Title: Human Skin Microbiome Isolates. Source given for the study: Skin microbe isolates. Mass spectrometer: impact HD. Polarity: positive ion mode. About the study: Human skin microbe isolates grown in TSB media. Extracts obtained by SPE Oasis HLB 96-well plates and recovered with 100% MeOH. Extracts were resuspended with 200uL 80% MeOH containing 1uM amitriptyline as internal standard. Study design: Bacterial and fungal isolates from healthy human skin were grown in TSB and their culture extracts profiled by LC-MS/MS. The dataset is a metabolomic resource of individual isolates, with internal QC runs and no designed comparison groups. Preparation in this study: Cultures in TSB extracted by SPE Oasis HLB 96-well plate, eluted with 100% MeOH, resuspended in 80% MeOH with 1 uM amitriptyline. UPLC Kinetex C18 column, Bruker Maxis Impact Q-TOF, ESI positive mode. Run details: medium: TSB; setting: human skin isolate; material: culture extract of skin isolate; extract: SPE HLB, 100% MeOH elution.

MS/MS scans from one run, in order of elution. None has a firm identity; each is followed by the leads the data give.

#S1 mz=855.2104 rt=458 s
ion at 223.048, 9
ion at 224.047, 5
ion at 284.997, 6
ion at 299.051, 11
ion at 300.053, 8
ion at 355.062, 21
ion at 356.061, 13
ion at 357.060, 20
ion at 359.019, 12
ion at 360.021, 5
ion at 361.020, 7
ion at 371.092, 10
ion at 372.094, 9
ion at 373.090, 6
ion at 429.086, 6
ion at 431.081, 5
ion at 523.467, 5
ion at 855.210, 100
Ion formula probably C42H40NaO18+. This scan alone may not settle the call.
Peak assignments: 224.047 C14H8O3+•; 357.060 C18H13O8+; 361.020 C16H9O10+; 371.092 C23H15O5+; 373.090 C17H18NaO8+; 429.086 C12H22NaO15+; 855.210 precursor

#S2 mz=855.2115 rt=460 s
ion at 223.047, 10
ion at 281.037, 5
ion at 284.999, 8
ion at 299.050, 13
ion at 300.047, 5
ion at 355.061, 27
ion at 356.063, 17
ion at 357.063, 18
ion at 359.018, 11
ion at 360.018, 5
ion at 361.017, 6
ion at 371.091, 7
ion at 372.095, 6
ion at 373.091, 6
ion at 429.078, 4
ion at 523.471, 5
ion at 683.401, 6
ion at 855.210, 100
Ion formula probably C42H40NaO18+. This scan alone may not settle the call.
Peak assignments: 300.047 C12H12O9+•; 361.017 C14H10NaO10+; 371.091 C23H15O5+; 429.078 C19H18NaO10+; 855.210 precursor

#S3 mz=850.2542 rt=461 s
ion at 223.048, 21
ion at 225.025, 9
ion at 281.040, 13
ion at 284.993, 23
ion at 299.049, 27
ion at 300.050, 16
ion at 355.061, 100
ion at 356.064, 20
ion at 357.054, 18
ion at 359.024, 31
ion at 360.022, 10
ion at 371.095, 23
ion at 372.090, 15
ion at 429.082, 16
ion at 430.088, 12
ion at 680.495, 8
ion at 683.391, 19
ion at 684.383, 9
Ion formula probably C42H44NO18+. Another ion of the same compound would help confirm this.
Peak assignments: 223.048 C10H9NO5+•; 225.025 C6H9O9+; 284.993 C3H9O15+; 300.050 C15H10NO6+; 359.024 C13H11O12+; 429.082 C21H17O10+

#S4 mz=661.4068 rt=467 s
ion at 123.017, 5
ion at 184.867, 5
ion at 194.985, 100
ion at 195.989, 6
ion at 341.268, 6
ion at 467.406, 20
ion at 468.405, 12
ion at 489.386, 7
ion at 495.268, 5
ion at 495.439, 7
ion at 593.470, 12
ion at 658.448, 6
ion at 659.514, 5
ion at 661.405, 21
Ranked ion formulas (unconfirmed): C32H63NaO10P+, score 0.41. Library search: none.

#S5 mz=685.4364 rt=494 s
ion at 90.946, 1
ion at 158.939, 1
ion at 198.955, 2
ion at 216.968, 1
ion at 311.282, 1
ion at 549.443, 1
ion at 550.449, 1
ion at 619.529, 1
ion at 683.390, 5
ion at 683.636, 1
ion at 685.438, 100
Ion formula C42H63NaO4P+; adduct and structure open. Another ion of the same compound would help confirm this.

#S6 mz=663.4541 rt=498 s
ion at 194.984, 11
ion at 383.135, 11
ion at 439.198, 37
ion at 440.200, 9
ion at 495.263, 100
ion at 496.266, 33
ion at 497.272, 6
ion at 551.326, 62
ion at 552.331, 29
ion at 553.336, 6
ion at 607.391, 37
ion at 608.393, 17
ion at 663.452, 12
Ion formula C42H64O4P+; adduct and structure open. This scan alone may not settle the call.

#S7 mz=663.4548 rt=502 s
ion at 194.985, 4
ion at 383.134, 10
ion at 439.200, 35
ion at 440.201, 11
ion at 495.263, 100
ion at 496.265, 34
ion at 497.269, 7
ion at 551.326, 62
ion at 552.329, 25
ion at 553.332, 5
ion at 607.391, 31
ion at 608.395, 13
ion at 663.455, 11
Ion formula C42H64O4P+; adduct and structure open. This scan alone may not settle the call.

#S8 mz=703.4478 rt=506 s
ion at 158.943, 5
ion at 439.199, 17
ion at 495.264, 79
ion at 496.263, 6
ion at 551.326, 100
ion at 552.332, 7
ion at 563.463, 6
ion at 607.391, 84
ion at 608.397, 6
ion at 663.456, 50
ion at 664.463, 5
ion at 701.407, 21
Ion formula probably C42H65NaO5P+.
Peak assignments: 495.264 C28H41NaO4P+; 551.326 C32H49NaO4P+ (loss of C10H16O); 663.456 C42H64O4P+ (loss of HNaO)

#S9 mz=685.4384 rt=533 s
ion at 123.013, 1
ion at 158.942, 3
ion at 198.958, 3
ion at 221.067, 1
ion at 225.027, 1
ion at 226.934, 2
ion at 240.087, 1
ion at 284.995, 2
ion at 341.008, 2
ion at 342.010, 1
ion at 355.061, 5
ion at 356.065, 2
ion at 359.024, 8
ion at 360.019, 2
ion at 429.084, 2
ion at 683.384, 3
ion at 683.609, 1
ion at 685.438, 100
Ion formula probably C42H63NaO4P+. Another ion of the same compound would help confirm this.

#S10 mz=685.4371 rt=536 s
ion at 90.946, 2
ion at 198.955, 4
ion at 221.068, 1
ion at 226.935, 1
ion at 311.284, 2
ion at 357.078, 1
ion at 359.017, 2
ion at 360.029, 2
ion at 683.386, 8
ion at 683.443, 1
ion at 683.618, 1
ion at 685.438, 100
Ion formula probably C42H63NaO4P+. Another ion of the same compound would help confirm this.

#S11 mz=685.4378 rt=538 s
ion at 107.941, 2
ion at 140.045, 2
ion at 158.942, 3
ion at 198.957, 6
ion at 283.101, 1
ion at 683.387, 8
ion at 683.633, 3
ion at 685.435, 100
Ion formula probably C42H63NaO4P+. Another ion of the same compound would help confirm this.

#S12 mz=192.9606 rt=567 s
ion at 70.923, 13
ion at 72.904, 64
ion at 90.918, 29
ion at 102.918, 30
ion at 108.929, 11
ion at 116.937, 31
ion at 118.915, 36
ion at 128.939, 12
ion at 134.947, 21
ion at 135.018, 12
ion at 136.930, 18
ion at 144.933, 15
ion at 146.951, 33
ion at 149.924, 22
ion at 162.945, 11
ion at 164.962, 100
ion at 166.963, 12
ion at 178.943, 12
Reads as inorganic or metal-containing ion.

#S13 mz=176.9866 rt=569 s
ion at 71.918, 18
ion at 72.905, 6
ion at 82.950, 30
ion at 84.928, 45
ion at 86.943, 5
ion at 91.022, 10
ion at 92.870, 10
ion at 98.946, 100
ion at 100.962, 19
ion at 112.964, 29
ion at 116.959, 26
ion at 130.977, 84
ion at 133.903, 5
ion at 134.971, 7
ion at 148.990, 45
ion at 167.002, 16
Reads as inorganic or metal-containing ion.

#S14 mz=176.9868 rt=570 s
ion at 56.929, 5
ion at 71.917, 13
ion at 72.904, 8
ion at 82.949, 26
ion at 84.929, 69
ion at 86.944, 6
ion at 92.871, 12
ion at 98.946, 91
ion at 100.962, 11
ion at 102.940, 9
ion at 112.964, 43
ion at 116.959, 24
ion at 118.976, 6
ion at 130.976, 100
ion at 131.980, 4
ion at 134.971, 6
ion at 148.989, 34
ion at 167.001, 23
Reads as inorganic or metal-containing ion.

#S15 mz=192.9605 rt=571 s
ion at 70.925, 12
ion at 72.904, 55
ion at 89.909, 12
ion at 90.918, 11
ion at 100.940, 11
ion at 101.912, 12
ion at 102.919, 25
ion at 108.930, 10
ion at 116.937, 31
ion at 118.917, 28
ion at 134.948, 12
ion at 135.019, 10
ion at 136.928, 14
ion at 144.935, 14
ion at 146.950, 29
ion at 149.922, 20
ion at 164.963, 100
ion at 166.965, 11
Reads as inorganic or metal-containing ion.

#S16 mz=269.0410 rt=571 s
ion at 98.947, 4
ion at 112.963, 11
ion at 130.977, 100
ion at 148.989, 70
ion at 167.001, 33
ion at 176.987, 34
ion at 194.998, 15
Reads as inorganic or metal-containing ion.

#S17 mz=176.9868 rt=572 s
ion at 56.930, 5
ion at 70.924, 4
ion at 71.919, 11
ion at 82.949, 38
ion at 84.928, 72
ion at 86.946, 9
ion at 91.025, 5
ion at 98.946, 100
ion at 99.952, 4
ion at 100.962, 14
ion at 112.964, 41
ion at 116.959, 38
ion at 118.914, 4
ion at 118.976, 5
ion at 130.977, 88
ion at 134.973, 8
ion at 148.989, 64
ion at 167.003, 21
Reads as inorganic or metal-containing ion.

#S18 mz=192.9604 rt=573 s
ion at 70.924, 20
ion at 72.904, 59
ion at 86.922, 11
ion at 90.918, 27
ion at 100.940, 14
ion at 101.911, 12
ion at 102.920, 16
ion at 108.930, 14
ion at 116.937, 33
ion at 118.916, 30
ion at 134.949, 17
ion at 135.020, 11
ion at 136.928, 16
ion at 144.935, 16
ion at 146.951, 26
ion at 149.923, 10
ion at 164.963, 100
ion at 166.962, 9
Reads as inorganic or metal-containing ion.

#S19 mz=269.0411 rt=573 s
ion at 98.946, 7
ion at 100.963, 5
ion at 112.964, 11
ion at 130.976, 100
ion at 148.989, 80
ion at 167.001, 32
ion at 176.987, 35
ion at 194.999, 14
Reads as inorganic or metal-containing ion.

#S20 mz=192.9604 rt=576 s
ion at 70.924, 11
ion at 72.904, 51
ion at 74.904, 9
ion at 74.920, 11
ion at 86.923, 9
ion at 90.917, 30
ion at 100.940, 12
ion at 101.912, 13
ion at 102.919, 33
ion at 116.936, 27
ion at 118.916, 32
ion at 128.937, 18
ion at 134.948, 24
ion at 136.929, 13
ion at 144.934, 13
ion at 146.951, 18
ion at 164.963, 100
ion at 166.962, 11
Reads as inorganic or metal-containing ion.

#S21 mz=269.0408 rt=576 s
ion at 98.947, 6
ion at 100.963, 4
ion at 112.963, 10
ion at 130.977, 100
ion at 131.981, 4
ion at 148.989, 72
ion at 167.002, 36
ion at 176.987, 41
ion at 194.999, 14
Reads as inorganic or metal-containing ion.

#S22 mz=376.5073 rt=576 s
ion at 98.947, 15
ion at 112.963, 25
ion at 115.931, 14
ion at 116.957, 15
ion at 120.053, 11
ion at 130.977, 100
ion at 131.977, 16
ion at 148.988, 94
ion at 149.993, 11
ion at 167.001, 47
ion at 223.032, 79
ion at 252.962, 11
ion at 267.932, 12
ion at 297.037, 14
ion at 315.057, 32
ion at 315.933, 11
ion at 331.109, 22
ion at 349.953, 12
Reads as inorganic or metal-containing ion. This scan alone may not settle the call.

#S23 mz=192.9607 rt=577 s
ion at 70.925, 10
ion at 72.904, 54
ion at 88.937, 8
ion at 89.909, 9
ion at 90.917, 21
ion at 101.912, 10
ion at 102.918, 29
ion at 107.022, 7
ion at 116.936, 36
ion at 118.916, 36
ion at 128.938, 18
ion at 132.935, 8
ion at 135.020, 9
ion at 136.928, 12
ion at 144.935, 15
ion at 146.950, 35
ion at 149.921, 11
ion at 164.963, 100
Reads as inorganic or metal-containing ion.

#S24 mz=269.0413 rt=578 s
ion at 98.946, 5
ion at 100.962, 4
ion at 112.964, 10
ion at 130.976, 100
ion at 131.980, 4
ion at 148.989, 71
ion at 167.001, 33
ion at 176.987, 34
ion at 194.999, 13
Reads as inorganic or metal-containing ion.

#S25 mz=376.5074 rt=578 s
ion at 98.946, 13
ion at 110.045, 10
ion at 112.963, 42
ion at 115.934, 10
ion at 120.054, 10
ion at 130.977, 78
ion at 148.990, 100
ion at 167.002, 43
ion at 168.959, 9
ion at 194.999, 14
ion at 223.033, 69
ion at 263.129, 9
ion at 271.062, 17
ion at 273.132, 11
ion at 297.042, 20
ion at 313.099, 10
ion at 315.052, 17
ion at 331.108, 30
Reads as inorganic or metal-containing ion. This scan alone may not settle the call.
